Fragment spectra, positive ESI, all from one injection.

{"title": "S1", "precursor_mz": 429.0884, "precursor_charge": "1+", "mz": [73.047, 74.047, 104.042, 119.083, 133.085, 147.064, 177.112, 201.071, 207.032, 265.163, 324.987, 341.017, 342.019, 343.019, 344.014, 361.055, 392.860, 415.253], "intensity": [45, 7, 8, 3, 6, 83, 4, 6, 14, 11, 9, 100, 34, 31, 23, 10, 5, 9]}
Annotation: Reads as siloxane background ion. Confidence 0.95. RT = 12.0 min

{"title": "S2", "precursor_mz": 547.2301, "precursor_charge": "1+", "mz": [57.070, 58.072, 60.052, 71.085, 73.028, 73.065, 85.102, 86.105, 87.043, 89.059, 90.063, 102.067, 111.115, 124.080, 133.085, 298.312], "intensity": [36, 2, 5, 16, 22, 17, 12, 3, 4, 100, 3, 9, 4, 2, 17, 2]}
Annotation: By mass alone: 89.059 C4H9O2+, 85.102 C6H13+, 73.065 C4H9O+, 73.028 C3H5O2+, 71.085 C5H11+, 57.070 C4H9+. Often a marker: 89.059 (polyethylene glycol unit); isomers are possible. Ranked ion formulas (unconfirmed): C32H35O8+ (score 0.17, explains 72%). RT = 10.5 min

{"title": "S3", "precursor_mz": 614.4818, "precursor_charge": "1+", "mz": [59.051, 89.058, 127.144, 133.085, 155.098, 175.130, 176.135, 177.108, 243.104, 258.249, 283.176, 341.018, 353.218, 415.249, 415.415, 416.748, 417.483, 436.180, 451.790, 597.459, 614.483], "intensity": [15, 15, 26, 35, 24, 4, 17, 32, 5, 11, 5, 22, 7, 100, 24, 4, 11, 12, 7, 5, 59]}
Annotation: C31H68NO10+; most likely C31H64O10 as [M+NH4]+. No structure assigned. Some main peaks are unassigned, so the spectrum may be mixed. RT = 11.4 min

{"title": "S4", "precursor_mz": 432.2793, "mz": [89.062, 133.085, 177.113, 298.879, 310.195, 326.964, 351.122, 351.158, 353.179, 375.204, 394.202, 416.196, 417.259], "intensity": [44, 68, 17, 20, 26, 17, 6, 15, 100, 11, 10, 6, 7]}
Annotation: Best ion formula, uncertain: C18H42NO10+. This spectrum alone may not be enough to confirm it. Some main peaks are unassigned, so the spectrum may be mixed. RT = 11.2 min

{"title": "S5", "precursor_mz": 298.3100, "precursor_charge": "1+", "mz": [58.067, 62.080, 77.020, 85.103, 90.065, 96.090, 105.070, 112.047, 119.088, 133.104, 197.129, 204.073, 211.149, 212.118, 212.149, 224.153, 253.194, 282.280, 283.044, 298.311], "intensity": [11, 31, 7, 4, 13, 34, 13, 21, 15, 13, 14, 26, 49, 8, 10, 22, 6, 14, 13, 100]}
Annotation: Best ion formula, uncertain: C19H40NO+. Some main peaks are unassigned, so the spectrum may be mixed. RT = 11.9 min

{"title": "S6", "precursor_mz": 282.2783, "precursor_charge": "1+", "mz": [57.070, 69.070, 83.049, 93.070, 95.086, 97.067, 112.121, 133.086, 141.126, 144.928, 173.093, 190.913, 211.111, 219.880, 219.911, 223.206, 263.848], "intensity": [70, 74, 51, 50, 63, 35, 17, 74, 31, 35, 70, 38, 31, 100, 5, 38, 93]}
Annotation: Best ion formula, uncertain: C18H36NO+. Some main peaks are unassigned, so the spectrum may be mixed. RT = 11.2 min

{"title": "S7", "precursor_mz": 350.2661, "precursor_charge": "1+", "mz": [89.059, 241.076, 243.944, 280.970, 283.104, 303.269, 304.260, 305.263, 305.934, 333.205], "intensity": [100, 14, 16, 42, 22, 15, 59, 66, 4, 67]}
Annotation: Best ion formula, uncertain: C19H37NNaO3+. Another ion of the same compound would help confirm this. RT = 11.3 min

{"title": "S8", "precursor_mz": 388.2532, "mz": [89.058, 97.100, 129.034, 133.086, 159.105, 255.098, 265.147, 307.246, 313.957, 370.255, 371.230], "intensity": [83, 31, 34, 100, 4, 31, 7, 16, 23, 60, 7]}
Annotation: [M+NH4]+ of C16H34O9, probably Octaethylene glycol, OCCOCCOCCOCCOCCOCCOCCOCCO. RT = 11.2 min

{"title": "S9", "precursor_mz": 415.2112, "precursor_charge": "1+", "mz": [77.039, 89.061, 119.086, 123.116, 135.078, 327.961, 334.182, 376.219, 395.220, 401.331, 415.211], "intensity": [44, 44, 100, 29, 6, 3, 14, 7, 13, 9, 8], "label": ["C6H5+", "", "C9H11+", "C9H15+", "", "", "", "", "", "", "C24H31O6+ precursor"]}
Annotation: The ion is C24H31O6+. This scan alone may not settle the call. Confidence 0.96. RT = 11.2 min

{"title": "S10", "precursor_mz": 317.2107, "mz": [79.055, 88.040, 90.888, 91.054, 93.070, 116.061, 123.115, 123.156, 184.113, 197.129], "intensity": [85, 52, 11, 55, 7, 76, 100, 2, 25, 27], "label": ["C6H7+", "", "", "C7H7+", "C7H9+", "C9H8+•", "", "", "", ""]}
Annotation: Best ion formula, uncertain: C20H29O3+. Confidence 0.73. RT = 11.4 min.
Ranked candidates for C20H28O3 [M+H]+: 0.39 Cinerin i, CC=CCC1=C(C)C(OC(=O)C2C(C=C(C)C)C2(C)C)CC1=O; 0.61 something else

{"title": "S11", "precursor_mz": 476.3057, "precursor_charge": "1+", "mz": [59.049, 85.102, 89.059, 90.064, 93.070, 127.076, 269.131, 406.104, 414.124, 459.282, 459.777, 461.284], "intensity": [13, 32, 100, 14, 18, 36, 17, 15, 11, 3, 16, 11], "label": ["C3H7O+", "", "C4H9O2+ (piece *CCOCCO)", "", "C7H9+", "C7H11O2+", "", "", "", "", "", ""]}
Annotation: [M+NH4]+ of C20H42O11, probably decaethylene glycol, OCCOCCOCCOCCOCCOCCOCCOCCOCCOCCO. Confidence 0.83. RT = 10.9 min.
Ranked candidates for C20H42O11 [M+NH4]+: 0.83 decaethylene glycol, OCCOCCOCCOCCOCCOCCOCCOCCOCCOCCO; 0.17 something else

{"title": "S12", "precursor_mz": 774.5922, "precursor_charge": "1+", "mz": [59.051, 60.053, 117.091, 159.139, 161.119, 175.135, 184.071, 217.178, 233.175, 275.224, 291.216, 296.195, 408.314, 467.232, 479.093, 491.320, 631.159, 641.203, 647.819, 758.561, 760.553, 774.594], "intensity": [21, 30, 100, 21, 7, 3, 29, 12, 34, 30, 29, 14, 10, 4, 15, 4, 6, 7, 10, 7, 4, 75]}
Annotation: By mass alone: 159.139 C9H19O2+, 117.091 C6H13O2+. RT = 11.4 min

{"title": "S13", "precursor_mz": 407.3368, "precursor_charge": "1+", "mz": [73.064, 89.060, 133.090, 188.080, 239.150, 251.126, 309.133, 321.196, 331.195, 368.231, 369.119, 390.171], "intensity": [15, 100, 6, 18, 26, 18, 3, 10, 11, 7, 4, 3], "label": ["C4H9O+", "", "", "", "C10H23O6+", "", "", "", "", "", "", ""]}
Annotation: Tentatively Laureth-5, CCCCCCCCCCCCOCCOCCOCCOCCOCCO or a related isomer (C22H46O6, [M+H]+). Another ion of the same compound would help confirm this. Confidence 0.54. RT = 11.0 min

{"title": "S14", "precursor_mz": 424.3622, "precursor_charge": "1+", "mz": [57.070, 71.085, 89.060, 100.073, 133.086, 144.076, 151.099, 177.111, 195.122, 214.226, 221.135, 239.150, 301.275, 325.332, 382.335, 386.140, 389.207, 406.185, 409.342], "intensity": [79, 72, 100, 38, 57, 14, 11, 6, 27, 7, 24, 5, 12, 20, 18, 15, 4, 5, 26], "label": ["C4H9+", "C5H11+", "", "", "", "", "C9H13NO+•", "", "C8H19O5+", "", "", "C10H23O6+", "", "", "", "", "", "", ""]}
Annotation: The ion is C22H50NO6+. Class: Organooxygen compounds. This scan alone may not settle the call. Confidence 0.96. RT = 10.5 min

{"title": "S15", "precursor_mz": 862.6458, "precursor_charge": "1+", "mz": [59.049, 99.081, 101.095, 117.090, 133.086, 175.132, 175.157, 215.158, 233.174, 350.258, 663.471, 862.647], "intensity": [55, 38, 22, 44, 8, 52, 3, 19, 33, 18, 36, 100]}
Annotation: By mass alone: 99.081 C6H11O+, 59.049 C3H7O+. RT = 10.9 min

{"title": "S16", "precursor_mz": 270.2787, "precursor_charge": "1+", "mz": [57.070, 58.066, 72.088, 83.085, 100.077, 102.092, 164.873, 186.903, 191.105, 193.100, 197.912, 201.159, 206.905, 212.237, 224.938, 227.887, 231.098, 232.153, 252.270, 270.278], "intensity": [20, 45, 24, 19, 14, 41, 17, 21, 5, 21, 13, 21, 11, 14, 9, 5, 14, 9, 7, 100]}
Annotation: Best ion formula, uncertain: C17H36NO+. RT = 11.3 min

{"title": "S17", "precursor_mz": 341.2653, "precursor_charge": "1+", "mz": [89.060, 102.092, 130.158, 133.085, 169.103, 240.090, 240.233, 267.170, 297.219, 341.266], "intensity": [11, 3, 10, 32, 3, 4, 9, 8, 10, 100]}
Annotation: Best ion formula, uncertain: C18H38NaO4+. Another ion of the same compound would help confirm this. RT = 11.0 min

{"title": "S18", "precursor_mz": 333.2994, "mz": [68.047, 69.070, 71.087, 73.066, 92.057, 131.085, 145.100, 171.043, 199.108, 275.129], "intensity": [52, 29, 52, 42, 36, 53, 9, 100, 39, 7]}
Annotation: Best ion formula, uncertain: C19H41O4+. RT = 12.0 min

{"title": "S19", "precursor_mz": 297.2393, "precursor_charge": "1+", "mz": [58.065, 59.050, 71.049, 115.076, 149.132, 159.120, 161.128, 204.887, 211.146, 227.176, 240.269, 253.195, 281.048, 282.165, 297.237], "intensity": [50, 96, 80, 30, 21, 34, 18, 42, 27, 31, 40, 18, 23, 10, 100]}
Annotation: By mass alone: 59.050 C3H7O+, 58.065 C3H8N+. RT = 11.1 min

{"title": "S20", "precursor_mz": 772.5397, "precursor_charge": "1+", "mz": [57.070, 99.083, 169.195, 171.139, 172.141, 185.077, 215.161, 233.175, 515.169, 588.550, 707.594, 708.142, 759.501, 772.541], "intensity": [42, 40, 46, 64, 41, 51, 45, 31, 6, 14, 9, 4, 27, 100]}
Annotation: By mass alone: 169.195 C12H25+, 57.070 C4H9+. RT = 11.9 min

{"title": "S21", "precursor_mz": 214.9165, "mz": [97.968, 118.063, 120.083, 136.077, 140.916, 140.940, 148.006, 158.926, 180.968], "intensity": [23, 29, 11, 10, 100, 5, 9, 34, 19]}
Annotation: Reads as inorganic or metal-containing ion. Confidence 0.65. RT = 11.3 min

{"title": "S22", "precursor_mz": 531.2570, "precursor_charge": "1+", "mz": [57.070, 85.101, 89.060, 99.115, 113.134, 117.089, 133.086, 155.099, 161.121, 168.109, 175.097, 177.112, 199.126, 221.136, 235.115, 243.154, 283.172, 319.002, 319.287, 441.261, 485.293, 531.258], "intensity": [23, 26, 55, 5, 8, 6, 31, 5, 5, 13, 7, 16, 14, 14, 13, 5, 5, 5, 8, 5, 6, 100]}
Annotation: By mass alone: 133.086 C6H13O3+, 89.060 C4H9O2+, 85.101 C6H13+, 57.070 C4H9+. Often a marker: 133.086 (polyethylene glycol unit), 89.060 (polyethylene glycol unit); isomers are possible. RT = 10.5 min

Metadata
MS platform: 6545 Q-TOF LC/MS
Run type: blank
Title: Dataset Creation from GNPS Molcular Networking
